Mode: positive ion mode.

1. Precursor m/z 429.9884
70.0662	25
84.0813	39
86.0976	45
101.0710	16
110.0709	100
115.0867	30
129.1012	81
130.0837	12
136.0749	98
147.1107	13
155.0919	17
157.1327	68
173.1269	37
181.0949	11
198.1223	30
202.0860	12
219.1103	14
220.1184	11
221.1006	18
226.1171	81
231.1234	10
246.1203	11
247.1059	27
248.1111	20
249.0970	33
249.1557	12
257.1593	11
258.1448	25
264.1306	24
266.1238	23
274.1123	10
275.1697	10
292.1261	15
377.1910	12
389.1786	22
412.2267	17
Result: By mass alone: 115.0867 C5H11N2O+, 101.0710 C4H9N2O+, 84.0813 C5H10N+. Often a marker: 84.0813 (lysine or pipecolate immonium); isomers are possible. tR 3.7 min.

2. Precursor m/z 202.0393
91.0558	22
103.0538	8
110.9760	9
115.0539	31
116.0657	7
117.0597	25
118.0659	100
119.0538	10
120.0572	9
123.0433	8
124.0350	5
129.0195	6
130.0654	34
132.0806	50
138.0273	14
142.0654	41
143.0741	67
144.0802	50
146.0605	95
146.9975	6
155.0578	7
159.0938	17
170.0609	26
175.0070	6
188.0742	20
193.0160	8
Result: Unknown. tR 0.9 min.

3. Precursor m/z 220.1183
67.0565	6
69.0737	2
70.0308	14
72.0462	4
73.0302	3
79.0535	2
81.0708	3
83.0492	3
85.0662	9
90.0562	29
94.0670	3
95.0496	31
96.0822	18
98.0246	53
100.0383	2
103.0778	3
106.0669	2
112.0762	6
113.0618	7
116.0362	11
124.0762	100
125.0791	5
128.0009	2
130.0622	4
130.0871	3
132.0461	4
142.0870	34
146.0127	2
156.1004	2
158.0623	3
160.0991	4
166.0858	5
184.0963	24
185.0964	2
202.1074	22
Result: [M+H]+ of C9H17NO5, probably pantothenic acid, CC(C)(CO)C(O)C(=O)NCCC(=O)O. This scan alone may not settle the call. tR 0.5 min.
Candidates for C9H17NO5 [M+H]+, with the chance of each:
pantothenic acid, CC(C)(CO)C(O)C(=O)NCCC(=O)O 76%
3-[(3,5-dihydroxy-3-methylpentanoyl)amino]propanoic acid, CC(O)(CCO)CC(=O)NCCC(=O)O 3%
none of these 21%
Fragment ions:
90.0562 C3H8NO2+ (loss of C6H10O3)
95.0496 C6H7O+ (loss of C3H11NO4)
96.0822 C6H10N+ (loss of C3H8O5)
98.0246 C4H4NO2+ (loss of C5H14O3)
112.0762 C6H10NO+ (loss of C3H8O4)
124.0762 C7H10NO+ (loss of C2H8O4)
142.0870 C7H12NO2+ (loss of C2H6O3)
202.1074 C9H16NO4+ (loss of H2O)

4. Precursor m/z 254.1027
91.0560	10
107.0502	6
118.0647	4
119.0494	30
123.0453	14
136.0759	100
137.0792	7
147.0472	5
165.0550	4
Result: Tentatively N-Lactoyl-tyrosine (N-Lac-Tyr), CC(O)C(=O)NC(Cc1ccc(O)cc1)C(=O)O (C12H15NO5, [M+H]+). Class: Carboxylic acids and derivatives. tR 1.5 min.
Candidates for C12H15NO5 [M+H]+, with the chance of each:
N-Lactoyl-tyrosine (N-Lac-Tyr), CC(O)C(=O)NC(Cc1ccc(O)cc1)C(=O)O 67%
none of these 33%
Fragment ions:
107.0502 C7H7O+ (loss of C5H9NO4)
118.0647 C8H8N+ (loss of C4H8O5)
119.0494 C8H7O+ (loss of C4H9NO4)
123.0453 C7H7O2+ (loss of C5H9NO3)
136.0759 C8H10NO+ (loss of C4H6O4)

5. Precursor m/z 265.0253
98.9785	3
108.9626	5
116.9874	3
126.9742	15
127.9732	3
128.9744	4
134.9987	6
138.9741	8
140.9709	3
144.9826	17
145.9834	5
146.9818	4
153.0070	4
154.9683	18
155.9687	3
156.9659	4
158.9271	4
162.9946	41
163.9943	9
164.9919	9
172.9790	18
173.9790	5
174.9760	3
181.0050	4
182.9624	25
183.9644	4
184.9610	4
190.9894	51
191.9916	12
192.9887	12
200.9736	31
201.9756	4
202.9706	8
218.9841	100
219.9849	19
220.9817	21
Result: Likely inorganic or metal-containing ion. tR 0.2 min.

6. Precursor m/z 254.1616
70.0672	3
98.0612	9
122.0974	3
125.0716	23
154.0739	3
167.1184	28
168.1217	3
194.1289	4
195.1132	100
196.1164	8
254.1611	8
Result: [M+H]+ of C11H19N5O2; a weak lead is Verpacamide A, NC(N)=NCCCC1NC(=O)C2CCCN2C1=O or something close to it. Class: Carboxylic acids and derivatives. tR 0.4 min.
Candidates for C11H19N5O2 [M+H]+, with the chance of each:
Verpacamide A, NC(N)=NCCCC1NC(=O)C2CCCN2C1=O 68%
none of these 32%
Fragment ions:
98.0612 C5H8NO+ (loss of C6H12N4O)
125.0716 C6H9N2O+ (loss of C5H11N3O)
167.1184 C9H15N2O+ (loss of C2H5N3O)
194.1289 C10H16N3O+ (loss of CH4N2O)
195.1132 C10H15N2O2+ (loss of CH5N3)
254.1611 C11H20N5O2+ (precursor)

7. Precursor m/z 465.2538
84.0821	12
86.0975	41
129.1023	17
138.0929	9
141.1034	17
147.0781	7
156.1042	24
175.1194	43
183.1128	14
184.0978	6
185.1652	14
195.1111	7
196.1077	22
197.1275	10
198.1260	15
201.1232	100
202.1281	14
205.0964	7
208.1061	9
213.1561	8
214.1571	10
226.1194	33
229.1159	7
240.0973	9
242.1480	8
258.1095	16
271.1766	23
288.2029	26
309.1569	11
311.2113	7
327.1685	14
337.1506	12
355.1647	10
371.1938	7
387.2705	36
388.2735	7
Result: By mass alone: 141.1034 C7H13N2O+. tR 3.9 min.

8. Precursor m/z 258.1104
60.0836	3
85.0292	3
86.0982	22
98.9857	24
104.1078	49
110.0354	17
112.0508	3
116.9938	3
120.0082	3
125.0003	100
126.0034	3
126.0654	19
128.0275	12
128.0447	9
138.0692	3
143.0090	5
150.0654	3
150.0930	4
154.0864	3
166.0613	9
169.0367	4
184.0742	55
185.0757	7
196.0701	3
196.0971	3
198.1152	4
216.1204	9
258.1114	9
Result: The ion is C8H21NO6P+. Class: Glycerophospholipids. This scan alone may not settle the call. tR 0.3 min.
Fragment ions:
104.1078 C5H14NO+ (loss of C3H7O5P)
125.0003 C2H6O4P+ (loss of C6H15NO2)
184.0742 C5H15NO4P+ (loss of C3H6O2)
258.1114 C8H21NO6P+ (precursor)

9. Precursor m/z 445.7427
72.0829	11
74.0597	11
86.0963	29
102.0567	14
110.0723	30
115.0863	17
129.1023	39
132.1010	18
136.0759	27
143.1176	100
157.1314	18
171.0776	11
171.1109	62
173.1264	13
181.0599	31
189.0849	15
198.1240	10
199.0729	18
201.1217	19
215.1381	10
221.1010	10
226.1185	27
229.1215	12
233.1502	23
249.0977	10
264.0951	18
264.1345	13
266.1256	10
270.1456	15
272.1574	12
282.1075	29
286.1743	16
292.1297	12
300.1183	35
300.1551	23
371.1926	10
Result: By mass alone: 171.0776 C7H11N2O3+, 86.0963 C5H12N+. Often a marker: 86.0963 (leucine or isoleucine immonium); isomers are possible. tR 3.7 min.

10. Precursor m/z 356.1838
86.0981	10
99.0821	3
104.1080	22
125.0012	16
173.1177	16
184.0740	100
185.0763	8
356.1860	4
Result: Probably LPC 6:0, C14H30NO7P, as [M+H]+. tR 3.3 min.
Fragment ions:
104.1080 C5H14NO+
125.0012 C2H6O4P+
173.1177 C9H17O3+ (loss of C5H14NO4P)
184.0740 C5H15NO4P+ (loss of C9H16O3)
356.1860 C14H31NO7P+ (precursor)

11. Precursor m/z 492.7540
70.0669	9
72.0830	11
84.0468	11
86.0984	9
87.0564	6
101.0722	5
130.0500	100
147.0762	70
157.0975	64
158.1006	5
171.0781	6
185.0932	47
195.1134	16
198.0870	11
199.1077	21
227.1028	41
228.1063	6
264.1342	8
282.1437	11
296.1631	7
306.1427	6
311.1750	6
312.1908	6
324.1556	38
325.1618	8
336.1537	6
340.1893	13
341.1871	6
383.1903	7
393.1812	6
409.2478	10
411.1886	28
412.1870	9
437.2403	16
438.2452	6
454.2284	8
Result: By mass alone: 157.0975 C7H13N2O2+, 130.0500 C5H8NO3+. tR 3.3 min.

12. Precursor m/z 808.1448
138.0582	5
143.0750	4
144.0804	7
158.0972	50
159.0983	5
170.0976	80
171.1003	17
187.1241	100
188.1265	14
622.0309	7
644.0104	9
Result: By mass alone: 170.0976 C12H12N+, 158.0972 C11H12N+. tR 2.9 min.

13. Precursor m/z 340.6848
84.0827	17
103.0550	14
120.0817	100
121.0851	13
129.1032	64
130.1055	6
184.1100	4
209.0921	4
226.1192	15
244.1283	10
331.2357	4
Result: By mass alone: 129.1032 C6H13N2O+, 120.0817 C8H10N+, 103.0550 C8H7+. Often a marker: 120.0817 (phenylalanine immonium); isomers are possible. tR 3.1 min.

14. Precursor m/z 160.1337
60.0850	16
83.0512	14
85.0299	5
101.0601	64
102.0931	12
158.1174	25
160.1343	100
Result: The ion is C8H18NO2+. This scan alone may not settle the call. tR 0.3 min.

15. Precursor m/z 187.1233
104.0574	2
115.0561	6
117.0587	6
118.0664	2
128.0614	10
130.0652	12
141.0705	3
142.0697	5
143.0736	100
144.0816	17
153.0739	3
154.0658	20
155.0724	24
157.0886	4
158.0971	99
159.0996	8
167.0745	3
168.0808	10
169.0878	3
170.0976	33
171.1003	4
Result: Tentatively Tetrahydroharman, CC1NCCc2c1[nH]c1ccccc21 (C12H14N2, [M+H]+). tR 2.9 min.
Candidates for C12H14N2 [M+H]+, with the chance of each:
Tetrahydroharman, CC1NCCc2c1[nH]c1ccccc21 63%
1-methyl-2,3,4,5-tetrahydro-1H-pyrido[4,3-b]indole, CC1NCCc2[nH]c3ccccc3c21 6%
none of these 31%
Fragment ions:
130.0652 C9H8N+ (loss of C3H7N)
143.0736 C10H9N+•
144.0816 C10H10N+ (loss of C2H5N)
158.0971 C11H12N+ (loss of CH3N)
170.0976 C12H12N+ (loss of NH3)

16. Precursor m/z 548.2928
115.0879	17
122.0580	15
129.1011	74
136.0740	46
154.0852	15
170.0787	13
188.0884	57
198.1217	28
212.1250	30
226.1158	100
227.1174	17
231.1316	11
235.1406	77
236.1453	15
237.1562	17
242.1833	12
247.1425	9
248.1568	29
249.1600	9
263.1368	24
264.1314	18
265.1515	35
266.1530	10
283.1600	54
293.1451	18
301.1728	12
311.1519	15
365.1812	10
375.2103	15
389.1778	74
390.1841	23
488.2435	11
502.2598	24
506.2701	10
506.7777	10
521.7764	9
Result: The ion is C23H42N5O10+. This scan alone may not settle the call. tR 3.6 min.
Fragment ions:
115.0879 C5H11N2O+
154.0852 C6H10N4O+•
170.0787 C3H12N3O5+
212.1250 C6H18N3O5+
226.1158 C5H16N5O5+
235.1406 C8H19N4O4+
237.1562 C8H21N4O4+
248.1568 C19H20+•
263.1368 C9H19N4O5+
264.1314 C8H18N5O5+
265.1515 C9H21N4O5+
301.1728 C9H25N4O7+
365.1812 C16H29O9+ (loss of C7H13N5O)
375.2103 C12H31N4O9+ (loss of C11H11NO)

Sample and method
Source given for the study: food metagenome
Acquired on: maXis
This injection: material: yogurt; extract: ethanol; method: C18 reversed-phase UHPLC, maXis Impact, positive mode
Title: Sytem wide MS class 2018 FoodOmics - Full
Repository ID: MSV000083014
